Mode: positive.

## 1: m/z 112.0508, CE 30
• 112.0507 <999> (C4H6N3O+ precursor)
• 95.0241 <114> (C4H3N2O+ (NH3 lost))
• 69.0449 <40> (C3H5N2+ (HNCO lost))
• 70.0653 <19>
• 94.0401 <15> (C4H4N3+ (H2O lost))
Assignment: [M+H]+ of C4H5N3O, probably Cytosine, N=c1ccnc(O)[nH]1. Likely class: Diazines. Confidence 0.89. Observed at 5.7 min.
Structure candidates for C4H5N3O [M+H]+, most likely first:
  Cytosine, N=c1ccnc(O)[nH]1, p=0.89
  not listed, p=0.11

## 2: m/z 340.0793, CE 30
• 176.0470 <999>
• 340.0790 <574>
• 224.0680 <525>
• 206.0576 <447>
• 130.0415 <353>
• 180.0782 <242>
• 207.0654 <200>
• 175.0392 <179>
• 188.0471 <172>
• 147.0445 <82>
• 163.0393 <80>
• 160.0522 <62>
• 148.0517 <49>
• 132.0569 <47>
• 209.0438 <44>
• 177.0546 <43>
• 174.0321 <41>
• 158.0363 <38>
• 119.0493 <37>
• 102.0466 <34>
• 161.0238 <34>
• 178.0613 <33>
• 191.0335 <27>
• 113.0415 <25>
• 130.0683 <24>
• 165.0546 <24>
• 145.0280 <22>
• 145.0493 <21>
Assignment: Formula candidates: C16H13F3NO4+ (score 0.48, explains 97%); C16H15NNaO6+ (score 0.09, explains 97%); C11H19NO9P+ (score 0.08, explains 97%). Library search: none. Observed at 5.5 min.

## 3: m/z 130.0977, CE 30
• 84.0445 <999> (C4H6NO+ (CH6N2 lost))
• 70.0654 <139> (C4H8N+ (CH4N2O lost))
• 112.0875 <39>
• 74.0967 <38>
• 57.0702 <37>
Assignment: Ion C5H12N3O+, likely [M+H]+ of C5H11N3O; structure open. Confidence 0.75. The spectrum may be mixed. Observed at 5.6 min.

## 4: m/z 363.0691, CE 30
• 229.0475 <999> (C11H10NaO4+ (C4H6O5 lost))
• 157.0110 <759> (C4H6NaO5+)
• 207.0656 <617> (C11H11O4+ (C4H5NaO5 lost))
• 363.0691 <520> (C15H16NaO9+ precursor)
• 175.0392 <264> (C10H7O3+ (C5H9NaO6 lost))
• 247.0584 <56> (C11H12NaO5+ (C4H4O4 lost))
• 147.0445 <45> (C9H7O2+ coumaroyl acylium)
• 119.0496 <39>
Assignment: [M+Na]+ of C15H16O9, probably Sinapoyl malate, COc1cc(C=CC(=O)OC(CC(=O)O)C(=O)O)cc(OC)c1O. Likely class: Cinnamic acids and derivatives. Confidence 0.83. Observed at 5.6 min.
Structure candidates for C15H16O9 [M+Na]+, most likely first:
  Sinapoyl malate, COc1cc(C=CC(=O)OC(CC(=O)O)C(=O)O)cc(OC)c1O, p=0.83
  not listed, p=0.17

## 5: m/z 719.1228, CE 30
• 379.0431 <999> (C15H16KO9+)
Assignment: Ion C30H32KO18+, likely [M+K]+ of C30H32O18; structure open. This ion alone may not settle the call. Confidence 0.81. Observed at 5.5 min.

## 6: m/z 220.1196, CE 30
• 220.1197 <999> (C10H14N5O+ precursor)
• 148.0620 <118> (C6H6N5+ (C4H8O lost))
• 136.0619 <16> (C5H6N5+ protonated adenine)
• 156.1579 <15>
• 203.0814 <13>
• 203.1289 <11>
• 202.1088 <11> (C10H12N5+ (H2O lost))
• 55.0275 <10>
• 55.0310 <6>
• 185.0829 <6> (C10H9N4+ (H2O + NH3 lost))
• 175.0868 <5>
Assignment: [M+H]+ of C10H13N5O, probably Zeatin, CC(=CCNc1nc[nH]c2ncnc1-2)CO. Likely class: Imidazopyrimidines. Confidence 0.85. Observed at 5.7 min.
Structure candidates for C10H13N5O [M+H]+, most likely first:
  Zeatin, CC(=CCNc1nc[nH]c2ncnc1-2)CO, p=0.85
  3-ethyl-1-(7H-purin-6-yl)azetidin-3-ol, CCC1(O)CN(c2ncnc3nc[nH]c23)C1, p=0.05
  not listed, p=0.10

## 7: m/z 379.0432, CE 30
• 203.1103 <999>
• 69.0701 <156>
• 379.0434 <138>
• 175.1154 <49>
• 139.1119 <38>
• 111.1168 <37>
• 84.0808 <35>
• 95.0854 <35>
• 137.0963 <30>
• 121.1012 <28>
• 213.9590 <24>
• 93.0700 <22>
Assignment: Ion formula C15H16KO9+; adduct and structure open. This ion alone may not settle the call. Much of the strong signal is not assigned to this ion. Observed at 5.7 min.

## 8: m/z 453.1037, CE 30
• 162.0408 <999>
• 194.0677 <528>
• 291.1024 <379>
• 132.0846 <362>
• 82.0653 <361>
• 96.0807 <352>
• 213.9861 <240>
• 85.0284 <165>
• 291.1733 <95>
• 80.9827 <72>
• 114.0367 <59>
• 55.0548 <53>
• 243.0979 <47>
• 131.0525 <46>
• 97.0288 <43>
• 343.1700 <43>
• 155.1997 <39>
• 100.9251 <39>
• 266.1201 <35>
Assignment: By mass alone: 162.0408 C6H4N5O+, 96.0807 C6H10N+, 85.0284 C4H5O2+, 82.0653 C5H8N+, 55.0548 C4H7+. Formula candidates: C13H21N6O10S+ (score 0.13, explains 81%). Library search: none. Observed at 5.5 min.

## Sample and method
Source: Arabidopsis thaliana
Instrument: Thermo Q Exactive HF hybrid Orbitrap
Method: HILIC amide, positive mode
Material: plant tissue
Title: Arabidopsis Nit1 knockout metabolomics
Accession: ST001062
